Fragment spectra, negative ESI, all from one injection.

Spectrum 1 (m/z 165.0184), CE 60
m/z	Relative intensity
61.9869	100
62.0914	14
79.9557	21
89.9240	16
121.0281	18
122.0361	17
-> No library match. Formula: undetermined. Losses from the precursor: CO2 to 121.0281. Retention time: 3.3 min.

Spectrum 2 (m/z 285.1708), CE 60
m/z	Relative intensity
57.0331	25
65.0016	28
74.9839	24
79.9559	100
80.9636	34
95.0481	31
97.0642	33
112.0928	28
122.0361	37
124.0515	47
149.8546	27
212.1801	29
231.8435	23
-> Tentative composition C15H25O5-. This scan alone may not settle the call. Some main peaks are unassigned, so the spectrum may be mixed. Retention time: 3.4 min.

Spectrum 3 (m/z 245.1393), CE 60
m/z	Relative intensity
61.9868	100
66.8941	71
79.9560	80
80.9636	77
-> Tentative composition C12H21O5-. This scan alone may not settle the call. Some main peaks are unassigned, so the spectrum may be mixed. Retention time: 3.5 min.

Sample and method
Organism or sample type: Rattus norvegicus
Mass spectrometer: Thermo Q Exactive Orbitrap
Treatment: normal saline (CCl4 model control)
Time: 2 weeks
Health: CCl4-induced liver fibrosis
Material: feces
This injection: concentration: 0.90%; chromatography: Reversed phase; ACQUITY UPLC HSS T3 (100 x 2.1mm, 1.8um)
Data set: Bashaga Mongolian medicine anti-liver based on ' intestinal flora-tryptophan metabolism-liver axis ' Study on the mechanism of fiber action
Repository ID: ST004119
